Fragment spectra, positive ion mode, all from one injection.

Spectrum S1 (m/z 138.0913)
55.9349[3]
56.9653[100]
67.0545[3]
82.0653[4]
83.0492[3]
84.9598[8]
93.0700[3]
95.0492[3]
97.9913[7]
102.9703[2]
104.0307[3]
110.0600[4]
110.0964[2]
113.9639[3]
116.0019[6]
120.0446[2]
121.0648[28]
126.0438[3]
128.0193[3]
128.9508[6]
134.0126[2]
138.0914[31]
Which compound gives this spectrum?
Composition C8H12NO+; not identified further. Much of the strong signal is not assigned to this ion. Retention time: 111 s.

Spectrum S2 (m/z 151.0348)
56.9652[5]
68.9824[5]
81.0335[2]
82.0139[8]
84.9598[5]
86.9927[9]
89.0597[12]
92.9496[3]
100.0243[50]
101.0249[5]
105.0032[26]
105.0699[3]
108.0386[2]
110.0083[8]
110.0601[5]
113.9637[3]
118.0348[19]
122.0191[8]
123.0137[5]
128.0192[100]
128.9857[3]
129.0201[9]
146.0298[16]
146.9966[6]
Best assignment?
Probably not a sample metabolite as such: magnesium adduct ion, MgC5H7N2O2+. A better scan would help confirm this. Retention time: 112 s.

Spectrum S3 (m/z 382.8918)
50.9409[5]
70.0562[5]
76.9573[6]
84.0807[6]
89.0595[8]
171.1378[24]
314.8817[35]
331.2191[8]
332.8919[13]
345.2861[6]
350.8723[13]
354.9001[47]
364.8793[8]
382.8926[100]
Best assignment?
Reads as inorganic or metal-containing ion. Retention time: 112 s.

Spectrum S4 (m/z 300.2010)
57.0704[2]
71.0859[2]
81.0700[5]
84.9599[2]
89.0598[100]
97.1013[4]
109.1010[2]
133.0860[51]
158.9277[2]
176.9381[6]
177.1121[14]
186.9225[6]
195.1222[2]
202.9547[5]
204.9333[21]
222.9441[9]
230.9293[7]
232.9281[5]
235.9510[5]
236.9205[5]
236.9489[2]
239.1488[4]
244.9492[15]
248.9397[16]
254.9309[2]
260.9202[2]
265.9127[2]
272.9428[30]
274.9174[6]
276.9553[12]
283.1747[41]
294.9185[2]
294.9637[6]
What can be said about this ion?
Best ion formula, uncertain: C12H30NO7+. Retention time: 112 s.
Structure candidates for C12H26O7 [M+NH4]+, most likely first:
- Hexaethylene glycol, OCCOCCOCCOCCOCCOCCO, p=0.30
- none of these, p=0.70
Peaks:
- 81.0700: C6H9+
- 89.0598: C4H9O2+
- 97.1013: C7H13+
- 133.0860: C6H13O3+
- 239.1488: C10H23O6+ (C2H7NO lost)
- 283.1747: C12H27O7+ (NH3 lost)

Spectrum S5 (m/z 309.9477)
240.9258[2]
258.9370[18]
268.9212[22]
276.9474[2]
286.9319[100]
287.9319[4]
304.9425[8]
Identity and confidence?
Reads as inorganic or metal-containing ion. Retention time: 113 s.

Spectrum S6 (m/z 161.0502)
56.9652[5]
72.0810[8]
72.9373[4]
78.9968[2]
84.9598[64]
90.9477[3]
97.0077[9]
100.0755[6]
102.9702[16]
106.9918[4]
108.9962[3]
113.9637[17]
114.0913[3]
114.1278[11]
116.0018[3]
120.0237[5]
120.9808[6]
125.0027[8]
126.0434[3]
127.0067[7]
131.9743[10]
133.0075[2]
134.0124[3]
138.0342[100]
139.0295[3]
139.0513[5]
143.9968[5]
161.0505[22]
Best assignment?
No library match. Formula: undetermined. Retention time: 114 s.

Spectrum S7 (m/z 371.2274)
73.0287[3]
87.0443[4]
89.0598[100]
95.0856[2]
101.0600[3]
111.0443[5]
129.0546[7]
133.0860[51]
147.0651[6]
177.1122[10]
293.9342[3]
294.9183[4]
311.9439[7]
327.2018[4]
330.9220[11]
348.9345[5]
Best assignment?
Likely Octaethylene glycol, OCCOCCOCCOCCOCCOCCOCCOCCO (C16H34O9, [M+H]+). Class: Organooxygen compounds. Retention time: 114 s.
Structure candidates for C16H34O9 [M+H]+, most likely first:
- Octaethylene glycol, OCCOCCOCCOCCOCCOCCOCCOCCO, p=0.89
- none of these, p=0.11
Peaks:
- 87.0443: C4H7O2+
- 89.0598: C4H9O2+ (piece *CCOCCO)
- 111.0443: C6H7O2+
- 129.0546: C6H9O3+
- 133.0860: C6H13O3+ (piece *CCOCCOCCO)
- 147.0651: C6H11O4+
- 177.1122: C8H17O4+ (piece *CCOCCOCCOCCO)
- 327.2018: C14H31O8+ (C2H4O lost)

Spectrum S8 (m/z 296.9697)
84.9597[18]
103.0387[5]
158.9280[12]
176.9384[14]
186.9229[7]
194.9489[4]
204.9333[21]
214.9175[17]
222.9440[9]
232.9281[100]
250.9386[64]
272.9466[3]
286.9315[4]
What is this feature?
Reads as inorganic or metal-containing ion. Retention time: 115 s.

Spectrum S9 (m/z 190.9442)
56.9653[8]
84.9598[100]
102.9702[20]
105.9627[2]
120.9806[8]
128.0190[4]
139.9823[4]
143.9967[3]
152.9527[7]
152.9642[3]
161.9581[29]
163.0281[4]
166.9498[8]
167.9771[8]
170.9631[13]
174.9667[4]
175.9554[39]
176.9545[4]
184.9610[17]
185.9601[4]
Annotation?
Reads as inorganic or metal-containing ion. Retention time: 115 s.

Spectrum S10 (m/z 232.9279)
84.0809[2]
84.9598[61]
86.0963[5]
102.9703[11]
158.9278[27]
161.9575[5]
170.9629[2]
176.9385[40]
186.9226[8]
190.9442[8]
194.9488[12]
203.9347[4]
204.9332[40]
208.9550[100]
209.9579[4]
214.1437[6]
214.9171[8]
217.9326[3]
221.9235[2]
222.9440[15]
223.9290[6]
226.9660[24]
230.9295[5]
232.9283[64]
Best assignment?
Reads as inorganic or metal-containing ion. Retention time: 115 s.

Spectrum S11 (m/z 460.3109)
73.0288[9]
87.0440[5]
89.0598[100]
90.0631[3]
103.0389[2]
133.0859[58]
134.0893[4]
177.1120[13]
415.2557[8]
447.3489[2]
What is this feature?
C20H46NO10+; most likely C20H42O10 as [M+NH4]+. No structure assigned. Class: Organooxygen compounds. Retention time: 116 s.
Structure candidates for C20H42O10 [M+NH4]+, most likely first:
- PEG-10EO, CCOCCOCCOCCOCCOCCOCCOCCOCCOCCO, p=0.33
- none of these, p=0.67
Peaks:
- 73.0288: C3H5O2+
- 87.0440: C4H7O2+
- 89.0598: C4H9O2+
- 133.0859: C6H13O3+
- 177.1120: C8H17O4+
- 415.2557: C18H39O10+ (C2H7N lost)

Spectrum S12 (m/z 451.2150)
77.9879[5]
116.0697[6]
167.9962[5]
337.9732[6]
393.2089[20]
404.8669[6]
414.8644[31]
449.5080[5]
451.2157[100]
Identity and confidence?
Composition C19H32N4NaO7+; not identified further. Another ion of the same compound would help confirm this. Retention time: 117 s.

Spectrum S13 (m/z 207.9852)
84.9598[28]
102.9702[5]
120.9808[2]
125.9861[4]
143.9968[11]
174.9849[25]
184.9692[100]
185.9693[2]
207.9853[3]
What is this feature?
Reads as inorganic or metal-containing ion. Retention time: 119 s.

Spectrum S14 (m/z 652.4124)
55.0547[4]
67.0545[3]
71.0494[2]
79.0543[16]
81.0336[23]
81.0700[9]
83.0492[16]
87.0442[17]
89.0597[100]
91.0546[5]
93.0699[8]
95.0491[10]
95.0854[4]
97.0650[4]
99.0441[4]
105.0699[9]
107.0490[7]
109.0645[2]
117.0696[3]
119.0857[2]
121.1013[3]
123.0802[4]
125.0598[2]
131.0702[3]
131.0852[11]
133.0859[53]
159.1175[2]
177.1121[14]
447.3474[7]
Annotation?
Likely HO-PEG14-OH, OCCOCCOCCOCCOCCOCCOCCOCCOCCOCCOCCOCCOCCOCCO or a close isomer (C28H58O15, [M+NH4]+). Class: Organooxygen compounds. Retention time: 121 s.
Structure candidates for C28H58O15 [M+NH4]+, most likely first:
- HO-PEG14-OH, OCCOCCOCCOCCOCCOCCOCCOCCOCCOCCOCCOCCOCCOCCO, p=0.37
- none of these, p=0.63
Peaks:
- 79.0543: C6H7+
- 81.0336: C5H5O+
- 81.0700: C6H9+
- 83.0492: C5H7O+
- 87.0442: C4H7O2+
- 89.0597: C4H9O2+
- 91.0546: C7H7+
- 93.0699: C7H9+
- 95.0491: C6H7O+
- 105.0699: C8H9+
- 107.0490: C7H7O+
- 131.0852: C10H11+
- 133.0859: C6H13O3+
- 177.1121: C8H17O4+

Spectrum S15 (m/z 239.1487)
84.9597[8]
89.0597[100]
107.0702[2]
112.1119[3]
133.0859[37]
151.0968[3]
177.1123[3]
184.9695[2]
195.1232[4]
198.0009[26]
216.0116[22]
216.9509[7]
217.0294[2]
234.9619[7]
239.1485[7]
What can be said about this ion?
Likely pentaethylene glycol, OCCOCCOCCOCCOCCO (C10H22O6, [M+H]+). Class: Organooxygen compounds. A better scan would help confirm this. Retention time: 122 s.
Structure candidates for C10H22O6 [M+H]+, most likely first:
- pentaethylene glycol, OCCOCCOCCOCCOCCO, p=0.81
- none of these, p=0.19
Peaks:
- 89.0597: C4H9O2+ (piece *CCOCCO)
- 133.0859: C6H13O3+ (piece *CCOCCOCCO)
- 239.1485: C10H23O6+ (precursor)

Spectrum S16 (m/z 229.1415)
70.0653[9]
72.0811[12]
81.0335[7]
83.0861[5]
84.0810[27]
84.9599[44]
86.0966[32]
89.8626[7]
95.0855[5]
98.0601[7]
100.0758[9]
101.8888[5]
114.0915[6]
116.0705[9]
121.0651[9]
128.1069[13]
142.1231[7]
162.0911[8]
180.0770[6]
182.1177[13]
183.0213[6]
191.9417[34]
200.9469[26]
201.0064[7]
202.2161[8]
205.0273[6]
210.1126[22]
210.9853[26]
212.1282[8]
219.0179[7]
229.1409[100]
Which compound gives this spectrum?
Best ion formula, uncertain: C15H18NO+. What was isolated is the M+1 isotope of that ion. Retention time: 123 s.

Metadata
MS platform: Q Exactive
Study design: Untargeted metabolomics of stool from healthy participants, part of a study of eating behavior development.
Run type: blank
Method: C18 RP-UHPLC, Q Exactive, positive mode
Title: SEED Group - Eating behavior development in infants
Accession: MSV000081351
